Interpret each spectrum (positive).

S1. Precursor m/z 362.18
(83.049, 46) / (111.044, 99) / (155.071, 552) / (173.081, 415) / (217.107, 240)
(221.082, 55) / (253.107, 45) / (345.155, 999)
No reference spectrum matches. Formula: undetermined. Small ions: 173.081 C8H13O4+, 155.071 C8H11O3+, 111.044 C6H7O2+. It comes off at 7.5 min.

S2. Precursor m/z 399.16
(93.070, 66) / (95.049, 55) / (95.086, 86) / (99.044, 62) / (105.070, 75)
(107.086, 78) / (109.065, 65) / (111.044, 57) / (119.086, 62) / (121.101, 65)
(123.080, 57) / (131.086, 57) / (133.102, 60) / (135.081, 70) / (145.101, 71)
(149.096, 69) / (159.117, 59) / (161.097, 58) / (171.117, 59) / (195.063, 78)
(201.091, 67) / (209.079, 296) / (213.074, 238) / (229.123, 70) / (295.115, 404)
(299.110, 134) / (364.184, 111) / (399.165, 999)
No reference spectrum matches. Formula: undetermined. Small ions: 171.117 C13H15+, 159.117 C12H15+, 149.096 C10H13O+, 145.101 C11H13+, 135.081 C9H11O+, 133.102 C10H13+, 131.086 C10H11+, 123.080 C8H11O+, 121.101 C9H13+, 119.086 C9H11+, 111.044 C6H7O2+, 109.065 C7H9O+, 107.086 C8H11+, 105.070 C8H9+, 99.044 C5H7O2+, 95.086 C7H11+, 95.049 C6H7O+, 93.070 C7H9+. It comes off at 7.5 min.

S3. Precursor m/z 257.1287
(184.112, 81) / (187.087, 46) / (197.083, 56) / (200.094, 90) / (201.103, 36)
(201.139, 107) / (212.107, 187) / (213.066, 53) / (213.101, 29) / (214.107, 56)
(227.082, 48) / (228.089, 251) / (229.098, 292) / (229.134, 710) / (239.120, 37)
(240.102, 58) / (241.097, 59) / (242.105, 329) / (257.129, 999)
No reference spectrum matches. Formula: undetermined. It comes off at 7.3 min.

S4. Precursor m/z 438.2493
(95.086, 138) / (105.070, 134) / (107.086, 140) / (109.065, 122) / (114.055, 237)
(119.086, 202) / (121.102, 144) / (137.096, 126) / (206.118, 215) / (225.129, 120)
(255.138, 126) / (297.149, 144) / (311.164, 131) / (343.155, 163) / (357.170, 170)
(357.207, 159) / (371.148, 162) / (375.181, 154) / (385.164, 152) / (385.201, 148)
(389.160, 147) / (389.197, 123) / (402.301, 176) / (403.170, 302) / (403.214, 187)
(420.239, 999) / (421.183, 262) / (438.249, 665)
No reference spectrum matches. Formula: undetermined. Small ions: 137.096 C9H13O+, 121.102 C9H13+, 119.086 C9H11+, 114.055 C5H8NO2+, 109.065 C7H9O+, 107.086 C8H11+, 105.070 C8H9+, 95.086 C7H11+. It comes off at 7.6 min.

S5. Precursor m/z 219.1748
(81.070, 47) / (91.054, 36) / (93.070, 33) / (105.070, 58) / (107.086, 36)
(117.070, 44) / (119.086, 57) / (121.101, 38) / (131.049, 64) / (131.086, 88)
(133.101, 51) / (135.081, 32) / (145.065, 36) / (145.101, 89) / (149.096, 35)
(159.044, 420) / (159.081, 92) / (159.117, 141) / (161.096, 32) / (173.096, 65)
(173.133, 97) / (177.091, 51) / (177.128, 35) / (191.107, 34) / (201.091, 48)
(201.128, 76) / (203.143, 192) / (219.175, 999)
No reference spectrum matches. Formula: undetermined. Small ions: 173.133 C13H17+, 159.117 C12H15+, 149.096 C10H13O+, 145.101 C11H13+, 135.081 C9H11O+, 133.101 C10H13+, 131.086 C10H11+, 121.101 C9H13+, 119.086 C9H11+, 117.070 C9H9+, 107.086 C8H11+, 105.070 C8H9+, 93.070 C7H9+, 91.054 C7H7+, 81.070 C6H9+. It comes off at 7.3 min.

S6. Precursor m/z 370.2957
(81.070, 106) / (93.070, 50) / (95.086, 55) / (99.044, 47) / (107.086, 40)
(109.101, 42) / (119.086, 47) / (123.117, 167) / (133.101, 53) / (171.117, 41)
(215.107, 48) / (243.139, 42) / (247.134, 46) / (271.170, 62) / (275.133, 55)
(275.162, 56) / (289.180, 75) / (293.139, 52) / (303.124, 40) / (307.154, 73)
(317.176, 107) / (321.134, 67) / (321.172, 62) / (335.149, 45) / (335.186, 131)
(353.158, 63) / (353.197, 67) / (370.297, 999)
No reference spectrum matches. Formula: undetermined. Small ions: 133.101 C10H13+, 123.117 C9H15+, 119.086 C9H11+, 109.101 C8H13+, 107.086 C8H11+, 99.044 C5H7O2+, 95.086 C7H11+, 93.070 C7H9+, 81.070 C6H9+. It comes off at 7.6 min.

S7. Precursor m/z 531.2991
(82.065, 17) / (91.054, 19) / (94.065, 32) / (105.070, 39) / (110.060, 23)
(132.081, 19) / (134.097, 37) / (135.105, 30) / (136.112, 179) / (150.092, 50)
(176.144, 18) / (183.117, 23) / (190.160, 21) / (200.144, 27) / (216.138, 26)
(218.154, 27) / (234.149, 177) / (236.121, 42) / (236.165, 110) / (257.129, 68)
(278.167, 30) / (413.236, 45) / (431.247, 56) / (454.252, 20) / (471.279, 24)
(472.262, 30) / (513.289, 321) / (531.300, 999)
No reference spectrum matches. Formula: undetermined. Small ions: 150.092 C9H12NO+, 136.112 C9H14N+, 134.097 C9H12N+, 132.081 C9H10N+, 110.060 C6H8NO+, 105.070 C8H9+, 94.065 C6H8N+, 91.054 C7H7+, 82.065 C5H8N+. It comes off at 7.3 min.

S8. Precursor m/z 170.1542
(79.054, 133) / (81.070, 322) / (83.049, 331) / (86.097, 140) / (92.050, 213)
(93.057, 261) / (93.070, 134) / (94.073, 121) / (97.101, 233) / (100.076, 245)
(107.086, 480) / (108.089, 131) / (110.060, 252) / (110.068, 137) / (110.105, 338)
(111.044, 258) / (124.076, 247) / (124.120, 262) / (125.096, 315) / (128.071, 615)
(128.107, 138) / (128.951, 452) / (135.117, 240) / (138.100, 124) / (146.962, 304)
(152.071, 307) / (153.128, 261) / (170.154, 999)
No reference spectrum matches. Formula: undetermined. Small ions: 153.128 C10H17O+, 128.107 C7H14NO+, 125.096 C8H13O+, 100.076 C5H10NO+, 97.101 C7H13+, 86.097 C5H12N+, 83.049 C5H7O+, 81.070 C6H9+. Often a marker: 86.097 (leucine or isoleucine immonium); isomers are possible. It comes off at 7.4 min.

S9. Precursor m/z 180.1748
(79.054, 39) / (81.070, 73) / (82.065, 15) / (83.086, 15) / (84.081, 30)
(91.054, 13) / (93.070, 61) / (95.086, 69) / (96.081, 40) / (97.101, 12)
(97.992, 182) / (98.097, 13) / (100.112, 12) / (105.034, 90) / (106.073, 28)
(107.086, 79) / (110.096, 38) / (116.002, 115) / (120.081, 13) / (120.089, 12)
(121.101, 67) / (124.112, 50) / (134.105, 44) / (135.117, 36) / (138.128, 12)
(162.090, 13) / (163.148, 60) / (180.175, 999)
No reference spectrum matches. Formula: undetermined. Small ions: 163.148 C12H19+, 138.128 C9H16N+, 135.117 C10H15+, 124.112 C8H14N+, 121.101 C9H13+, 110.096 C7H12N+, 107.086 C8H11+, 100.112 C6H14N+, 98.097 C6H12N+, 97.101 C7H13+, 96.081 C6H10N+, 95.086 C7H11+, 93.070 C7H9+, 84.081 C5H10N+, 83.086 C6H11+, 82.065 C5H8N+, 81.070 C6H9+, 79.054 C6H7+. Often a marker: 84.081 (lysine or pipecolate immonium); isomers are possible. It comes off at 7.4 min.

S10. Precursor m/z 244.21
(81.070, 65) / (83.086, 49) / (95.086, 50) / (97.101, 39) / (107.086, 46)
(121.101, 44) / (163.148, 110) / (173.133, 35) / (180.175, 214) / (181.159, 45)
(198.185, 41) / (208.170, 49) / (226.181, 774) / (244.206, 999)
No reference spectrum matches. Formula: undetermined. Small ions: 97.101 C7H13+, 83.086 C6H11+. It comes off at 7.4 min.

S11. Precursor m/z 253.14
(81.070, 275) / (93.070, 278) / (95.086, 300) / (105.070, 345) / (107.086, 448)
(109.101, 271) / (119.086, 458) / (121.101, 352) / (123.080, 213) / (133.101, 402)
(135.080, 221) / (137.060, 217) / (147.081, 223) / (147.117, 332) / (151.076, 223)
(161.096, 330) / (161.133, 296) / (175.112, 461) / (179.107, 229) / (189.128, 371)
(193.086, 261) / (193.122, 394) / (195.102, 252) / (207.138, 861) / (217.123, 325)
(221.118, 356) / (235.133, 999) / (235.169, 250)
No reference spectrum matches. Formula: undetermined. Small ions: 109.101 C8H13+, 95.086 C7H11+, 81.070 C6H9+. It comes off at 7.5 min.

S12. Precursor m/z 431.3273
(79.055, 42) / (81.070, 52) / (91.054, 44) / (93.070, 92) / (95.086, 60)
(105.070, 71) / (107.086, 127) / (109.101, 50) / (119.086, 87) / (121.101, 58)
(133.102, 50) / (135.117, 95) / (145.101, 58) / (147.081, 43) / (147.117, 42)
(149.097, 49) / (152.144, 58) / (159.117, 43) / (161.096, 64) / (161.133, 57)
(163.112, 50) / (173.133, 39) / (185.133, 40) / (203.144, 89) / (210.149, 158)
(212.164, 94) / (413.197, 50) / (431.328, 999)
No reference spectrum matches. Formula: undetermined. Small ions: 173.133 C13H17+, 163.112 C11H15O+, 161.133 C12H17+, 159.117 C12H15+, 152.144 C10H18N+, 149.097 C10H13O+, 147.117 C11H15+, 145.101 C11H13+, 135.117 C10H15+, 133.102 C10H13+, 121.101 C9H13+, 119.086 C9H11+, 109.101 C8H13+, 107.086 C8H11+, 105.070 C8H9+, 95.086 C7H11+, 93.070 C7H9+, 91.054 C7H7+, 81.070 C6H9+, 79.055 C6H7+. Often a marker: 91.054 (benzyl or tropylium); isomers are possible. It comes off at 7.4 min.

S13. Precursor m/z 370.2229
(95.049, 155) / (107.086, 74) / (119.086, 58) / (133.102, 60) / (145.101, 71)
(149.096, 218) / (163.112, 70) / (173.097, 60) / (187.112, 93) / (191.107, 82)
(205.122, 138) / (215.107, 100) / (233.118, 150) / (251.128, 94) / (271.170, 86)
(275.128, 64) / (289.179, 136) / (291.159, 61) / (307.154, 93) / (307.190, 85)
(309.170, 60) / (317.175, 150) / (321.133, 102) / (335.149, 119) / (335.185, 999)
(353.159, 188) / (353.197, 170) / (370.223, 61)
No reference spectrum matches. Formula: undetermined. Small ions: 163.112 C11H15O+, 149.096 C10H13O+, 145.101 C11H13+, 133.102 C10H13+, 119.086 C9H11+, 107.086 C8H11+, 95.049 C6H7O+. It comes off at 7.4 min.

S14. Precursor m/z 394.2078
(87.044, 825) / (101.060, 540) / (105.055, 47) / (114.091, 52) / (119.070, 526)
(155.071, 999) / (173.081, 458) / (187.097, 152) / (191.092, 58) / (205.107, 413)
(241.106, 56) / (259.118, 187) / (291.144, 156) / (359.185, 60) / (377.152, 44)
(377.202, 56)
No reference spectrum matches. Formula: undetermined. Small ions: 173.081 C8H13O4+, 155.071 C8H11O3+, 119.070 C5H11O3+, 114.091 C6H12NO+, 101.060 C5H9O2+, 87.044 C4H7O2+. It comes off at 7.5 min.

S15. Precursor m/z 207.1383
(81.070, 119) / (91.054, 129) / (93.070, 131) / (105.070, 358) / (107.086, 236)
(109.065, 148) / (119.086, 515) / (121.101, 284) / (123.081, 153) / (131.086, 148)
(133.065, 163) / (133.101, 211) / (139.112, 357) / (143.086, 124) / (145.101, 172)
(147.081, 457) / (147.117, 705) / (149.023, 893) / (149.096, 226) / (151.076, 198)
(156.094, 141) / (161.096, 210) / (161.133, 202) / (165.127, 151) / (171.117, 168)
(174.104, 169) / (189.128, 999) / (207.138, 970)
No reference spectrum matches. Formula: undetermined. Small ions: 161.133 C12H17+, 151.076 C9H11O2+, 149.096 C10H13O+, 147.117 C11H15+, 145.101 C11H13+, 139.112 C9H15O+, 133.101 C10H13+, 131.086 C10H11+, 123.081 C8H11O+, 121.101 C9H13+, 119.086 C9H11+, 109.065 C7H9O+, 107.086 C8H11+, 105.070 C8H9+, 93.070 C7H9+, 91.054 C7H7+, 81.070 C6H9+. It comes off at 7.3 min.

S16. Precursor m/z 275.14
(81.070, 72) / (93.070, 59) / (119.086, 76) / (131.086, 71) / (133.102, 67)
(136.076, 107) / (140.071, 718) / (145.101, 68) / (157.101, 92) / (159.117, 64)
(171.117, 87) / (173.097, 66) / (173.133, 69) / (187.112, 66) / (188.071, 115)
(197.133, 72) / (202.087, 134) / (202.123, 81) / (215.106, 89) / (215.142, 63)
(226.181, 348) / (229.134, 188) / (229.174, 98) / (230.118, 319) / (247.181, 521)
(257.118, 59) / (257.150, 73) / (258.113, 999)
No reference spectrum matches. Formula: undetermined. Small ions: 173.133 C13H17+, 171.117 C13H15+, 159.117 C12H15+, 157.101 C12H13+, 145.101 C11H13+, 140.071 C7H10NO2+, 136.076 C8H10NO+, 133.102 C10H13+, 131.086 C10H11+, 119.086 C9H11+, 93.070 C7H9+, 81.070 C6H9+. It comes off at 7.3 min.

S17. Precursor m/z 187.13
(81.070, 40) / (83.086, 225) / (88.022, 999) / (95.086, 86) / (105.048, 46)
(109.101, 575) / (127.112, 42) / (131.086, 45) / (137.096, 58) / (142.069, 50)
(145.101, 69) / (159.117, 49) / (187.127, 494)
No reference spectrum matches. Formula: undetermined. It comes off at 7.3 min.

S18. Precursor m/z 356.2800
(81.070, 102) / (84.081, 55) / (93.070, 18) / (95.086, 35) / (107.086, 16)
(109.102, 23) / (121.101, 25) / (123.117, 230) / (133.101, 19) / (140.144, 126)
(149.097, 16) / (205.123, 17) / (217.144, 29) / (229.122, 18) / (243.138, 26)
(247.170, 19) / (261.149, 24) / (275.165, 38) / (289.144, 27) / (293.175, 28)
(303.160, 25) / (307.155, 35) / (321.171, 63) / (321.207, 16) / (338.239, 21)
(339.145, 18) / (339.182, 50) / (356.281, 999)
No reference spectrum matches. Formula: undetermined. Small ions: 149.097 C10H13O+, 140.144 C9H18N+, 133.101 C10H13+, 123.117 C9H15+, 121.101 C9H13+, 109.102 C8H13+, 107.086 C8H11+, 95.086 C7H11+, 93.070 C7H9+, 84.081 C5H10N+, 81.070 C6H9+. Often a marker: 84.081 (lysine or pipecolate immonium); isomers are possible. It comes off at 7.6 min.

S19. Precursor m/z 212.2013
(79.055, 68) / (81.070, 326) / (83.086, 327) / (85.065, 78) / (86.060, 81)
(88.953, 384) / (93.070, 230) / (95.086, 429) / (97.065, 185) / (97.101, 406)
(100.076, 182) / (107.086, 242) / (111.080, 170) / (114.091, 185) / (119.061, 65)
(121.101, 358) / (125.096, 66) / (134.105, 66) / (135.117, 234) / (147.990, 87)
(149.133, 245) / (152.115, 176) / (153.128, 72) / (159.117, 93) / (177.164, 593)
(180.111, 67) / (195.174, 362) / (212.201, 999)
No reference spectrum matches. Formula: undetermined. Small ions: 153.128 C10H17O+, 125.096 C8H13O+, 114.091 C6H12NO+, 111.080 C7H11O+, 100.076 C5H10NO+, 97.101 C7H13+, 97.065 C6H9O+, 95.086 C7H11+, 86.060 C4H8NO+, 85.065 C5H9O+, 83.086 C6H11+, 81.070 C6H9+. It comes off at 7.6 min.

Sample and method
Source given for the study: environmental samples
MS platform: Q Exactive
Extract: solid-phase extraction (PPL)
Setting: coral reef, Moorea
Material: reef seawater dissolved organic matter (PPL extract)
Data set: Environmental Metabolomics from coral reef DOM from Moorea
